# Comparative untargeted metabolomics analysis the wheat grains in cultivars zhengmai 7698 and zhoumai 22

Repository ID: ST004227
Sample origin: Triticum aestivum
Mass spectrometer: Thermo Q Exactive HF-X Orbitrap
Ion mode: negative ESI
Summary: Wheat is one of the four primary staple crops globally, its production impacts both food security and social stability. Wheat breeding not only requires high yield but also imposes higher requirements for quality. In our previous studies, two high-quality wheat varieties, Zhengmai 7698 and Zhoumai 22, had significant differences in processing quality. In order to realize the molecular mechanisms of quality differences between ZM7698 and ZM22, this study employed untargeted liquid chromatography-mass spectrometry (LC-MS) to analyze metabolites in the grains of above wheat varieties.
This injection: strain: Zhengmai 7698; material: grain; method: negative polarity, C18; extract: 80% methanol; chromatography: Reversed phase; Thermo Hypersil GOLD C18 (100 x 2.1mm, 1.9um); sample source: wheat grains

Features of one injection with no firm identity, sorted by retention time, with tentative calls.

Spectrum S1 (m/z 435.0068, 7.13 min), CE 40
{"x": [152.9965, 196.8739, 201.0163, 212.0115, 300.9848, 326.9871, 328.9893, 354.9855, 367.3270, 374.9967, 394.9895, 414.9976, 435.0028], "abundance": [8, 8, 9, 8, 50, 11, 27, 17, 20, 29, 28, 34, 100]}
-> Best ion formula, uncertain: C14H10F7N2O2S2-. This scan alone may not settle the call. (p = 0.77) The spectrum may be mixed.
Fragment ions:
- 326.9871: C10H7F4N2O2S2-
- 354.9855: C13H8F5O2S2-
- 374.9967: C13H8F7NS2-•
- 414.9976: C14H9F6N2O2S2-
- 435.0028: C14H10F7N2O2S2- (precursor)

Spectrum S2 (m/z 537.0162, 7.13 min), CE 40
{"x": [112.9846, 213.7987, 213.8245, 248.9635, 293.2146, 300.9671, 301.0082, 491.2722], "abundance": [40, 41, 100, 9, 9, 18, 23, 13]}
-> Likely inorganic or metal-containing ion. (p = 0.65) The spectrum may be mixed.

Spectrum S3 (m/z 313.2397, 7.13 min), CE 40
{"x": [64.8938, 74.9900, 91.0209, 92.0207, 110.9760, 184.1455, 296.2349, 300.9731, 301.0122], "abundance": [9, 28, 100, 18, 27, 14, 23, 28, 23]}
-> Best ion formula, uncertain: C18H33O4-. This scan alone may not settle the call. Some main peaks are unassigned, so the spectrum may be mixed. The spectrum may be mixed.

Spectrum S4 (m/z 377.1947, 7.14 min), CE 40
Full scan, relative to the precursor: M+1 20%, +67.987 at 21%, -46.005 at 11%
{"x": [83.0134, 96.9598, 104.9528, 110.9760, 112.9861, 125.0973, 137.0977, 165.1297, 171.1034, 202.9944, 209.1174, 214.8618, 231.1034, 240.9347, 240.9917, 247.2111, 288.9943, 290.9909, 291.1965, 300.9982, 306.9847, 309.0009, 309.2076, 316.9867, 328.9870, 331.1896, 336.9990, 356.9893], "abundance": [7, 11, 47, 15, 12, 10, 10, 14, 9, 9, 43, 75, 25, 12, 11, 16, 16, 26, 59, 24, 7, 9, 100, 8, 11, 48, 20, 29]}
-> Composition C19H30NaO6-; not identified further. Another ion of the same compound would help confirm this.

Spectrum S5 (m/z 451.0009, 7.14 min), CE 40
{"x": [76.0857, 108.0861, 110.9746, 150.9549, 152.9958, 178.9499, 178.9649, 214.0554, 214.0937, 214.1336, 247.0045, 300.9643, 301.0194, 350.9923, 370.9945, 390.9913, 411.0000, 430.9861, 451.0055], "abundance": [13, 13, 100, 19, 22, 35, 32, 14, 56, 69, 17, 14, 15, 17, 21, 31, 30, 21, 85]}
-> Likely inorganic or metal-containing ion. This scan alone may not settle the call. (p = 0.78) The spectrum may be mixed.

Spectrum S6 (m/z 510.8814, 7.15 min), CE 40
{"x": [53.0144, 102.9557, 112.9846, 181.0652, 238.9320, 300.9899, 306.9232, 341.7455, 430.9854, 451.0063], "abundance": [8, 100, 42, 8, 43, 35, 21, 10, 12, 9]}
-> Likely inorganic or metal-containing ion. (p = 0.80) The spectrum may be mixed.

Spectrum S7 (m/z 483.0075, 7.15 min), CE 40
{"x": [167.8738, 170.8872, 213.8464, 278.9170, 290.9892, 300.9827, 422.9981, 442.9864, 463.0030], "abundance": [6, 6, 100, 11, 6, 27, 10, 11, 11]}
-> Likely inorganic or metal-containing ion. (p = 0.65) The spectrum may be mixed.

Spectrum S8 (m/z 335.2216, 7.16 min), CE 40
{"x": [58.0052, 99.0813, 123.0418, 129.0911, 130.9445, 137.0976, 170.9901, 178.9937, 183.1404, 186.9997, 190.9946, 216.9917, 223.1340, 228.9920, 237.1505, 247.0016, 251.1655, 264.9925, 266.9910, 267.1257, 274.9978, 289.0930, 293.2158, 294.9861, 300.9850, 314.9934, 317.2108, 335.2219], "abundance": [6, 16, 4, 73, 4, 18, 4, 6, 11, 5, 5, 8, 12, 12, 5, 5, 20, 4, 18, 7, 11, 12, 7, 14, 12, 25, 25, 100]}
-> Best ion formula, uncertain: C20H31O4-. This scan alone may not settle the call. The spectrum may be mixed.

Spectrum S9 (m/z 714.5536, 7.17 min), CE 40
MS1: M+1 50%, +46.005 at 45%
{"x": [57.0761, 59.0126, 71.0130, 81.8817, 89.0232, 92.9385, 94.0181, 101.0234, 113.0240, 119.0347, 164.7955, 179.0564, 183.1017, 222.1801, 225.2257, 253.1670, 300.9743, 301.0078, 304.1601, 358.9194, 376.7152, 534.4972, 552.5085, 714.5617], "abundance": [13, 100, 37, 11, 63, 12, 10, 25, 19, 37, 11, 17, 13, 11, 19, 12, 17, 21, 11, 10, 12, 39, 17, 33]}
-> Tentatively the lipid HexCer 34:1;O3 (C40H77NO9, [M-H]-). This scan alone may not settle the call. (p = 0.69).
Fragment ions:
- 59.0126: C2H3O2-
- 71.0130: C3H3O2-
- 89.0232: C3H5O3-
- 101.0234: C4H5O3-
- 113.0240: C5H5O3-
- 119.0347: C4H7O4-
- 183.1017: C10H15O3-
- 253.1670: C14H23NO3-•

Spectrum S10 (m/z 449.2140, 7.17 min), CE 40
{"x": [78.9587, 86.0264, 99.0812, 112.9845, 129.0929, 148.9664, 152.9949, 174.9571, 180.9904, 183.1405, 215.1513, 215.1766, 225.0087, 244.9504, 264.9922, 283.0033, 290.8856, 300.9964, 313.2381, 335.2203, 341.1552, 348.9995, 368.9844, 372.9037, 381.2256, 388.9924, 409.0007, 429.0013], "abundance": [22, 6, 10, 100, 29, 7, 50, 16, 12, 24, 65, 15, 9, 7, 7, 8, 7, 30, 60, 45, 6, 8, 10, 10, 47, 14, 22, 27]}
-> Best ion formula, uncertain: C22H32F3O6-. Another ion of the same compound would help confirm this. The spectrum may be mixed.

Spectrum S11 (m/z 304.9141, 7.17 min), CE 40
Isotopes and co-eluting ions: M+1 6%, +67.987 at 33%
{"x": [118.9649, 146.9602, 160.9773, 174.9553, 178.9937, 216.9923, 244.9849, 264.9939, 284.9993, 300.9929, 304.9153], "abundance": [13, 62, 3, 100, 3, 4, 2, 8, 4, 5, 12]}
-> Likely inorganic or metal-containing ion. (p = 0.80)

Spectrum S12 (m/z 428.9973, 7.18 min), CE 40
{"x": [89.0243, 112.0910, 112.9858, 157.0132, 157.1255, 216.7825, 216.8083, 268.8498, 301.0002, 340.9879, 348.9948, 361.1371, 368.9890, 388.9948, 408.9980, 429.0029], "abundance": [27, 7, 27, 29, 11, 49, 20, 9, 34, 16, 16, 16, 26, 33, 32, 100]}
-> No confident match or formula. The spectrum may be mixed.

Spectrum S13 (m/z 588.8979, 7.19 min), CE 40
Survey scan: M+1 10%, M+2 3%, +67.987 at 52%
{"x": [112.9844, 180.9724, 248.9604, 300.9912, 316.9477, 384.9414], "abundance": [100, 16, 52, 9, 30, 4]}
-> Likely inorganic or metal-containing ion. (p = 0.80)

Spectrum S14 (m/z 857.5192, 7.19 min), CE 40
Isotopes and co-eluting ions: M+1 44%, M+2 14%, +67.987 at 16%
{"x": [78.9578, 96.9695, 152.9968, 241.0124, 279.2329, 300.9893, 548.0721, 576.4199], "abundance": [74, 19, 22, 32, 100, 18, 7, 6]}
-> Composition C45H78O13P-; not identified further. Class: Glycerophospholipids. (p = 0.99).
Fragment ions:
- 78.9578: O3P-
- 96.9695: H2O4P-

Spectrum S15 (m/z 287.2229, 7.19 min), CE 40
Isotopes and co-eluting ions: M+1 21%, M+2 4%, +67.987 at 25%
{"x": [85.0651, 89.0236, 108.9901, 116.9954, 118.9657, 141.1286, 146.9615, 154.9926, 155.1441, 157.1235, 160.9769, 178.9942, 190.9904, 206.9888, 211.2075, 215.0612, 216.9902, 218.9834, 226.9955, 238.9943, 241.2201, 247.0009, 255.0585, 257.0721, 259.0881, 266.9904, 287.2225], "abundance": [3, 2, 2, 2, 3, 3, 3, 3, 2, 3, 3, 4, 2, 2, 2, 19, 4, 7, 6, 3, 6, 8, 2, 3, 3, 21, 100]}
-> Unknown.

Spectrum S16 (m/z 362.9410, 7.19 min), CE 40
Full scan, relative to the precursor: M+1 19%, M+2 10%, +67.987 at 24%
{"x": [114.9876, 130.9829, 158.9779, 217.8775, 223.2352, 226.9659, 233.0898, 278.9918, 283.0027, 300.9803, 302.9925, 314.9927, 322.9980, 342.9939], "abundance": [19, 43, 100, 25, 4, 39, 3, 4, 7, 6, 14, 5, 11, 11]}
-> Likely inorganic or metal-containing ion. (p = 0.80)

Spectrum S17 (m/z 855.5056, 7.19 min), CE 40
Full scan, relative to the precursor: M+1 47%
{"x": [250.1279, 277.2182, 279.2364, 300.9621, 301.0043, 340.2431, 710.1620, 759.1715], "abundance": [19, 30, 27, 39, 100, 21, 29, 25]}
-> Best ion formula, uncertain: C45H76O13P-. This scan alone may not settle the call.

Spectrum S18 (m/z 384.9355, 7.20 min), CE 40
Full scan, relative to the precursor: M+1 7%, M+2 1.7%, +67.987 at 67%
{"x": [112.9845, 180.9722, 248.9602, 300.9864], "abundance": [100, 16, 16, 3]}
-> Probably not a sample metabolite as such: salt cluster ion, C6O6F9Na2-. (p = 0.96)

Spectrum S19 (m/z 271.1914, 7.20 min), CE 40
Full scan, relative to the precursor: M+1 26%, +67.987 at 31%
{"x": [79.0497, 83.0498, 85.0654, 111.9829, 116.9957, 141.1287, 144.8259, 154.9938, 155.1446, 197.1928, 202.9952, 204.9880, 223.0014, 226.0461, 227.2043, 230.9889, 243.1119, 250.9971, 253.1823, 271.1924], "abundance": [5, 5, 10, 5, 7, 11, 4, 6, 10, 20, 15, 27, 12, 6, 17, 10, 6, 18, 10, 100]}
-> No confident match or formula.
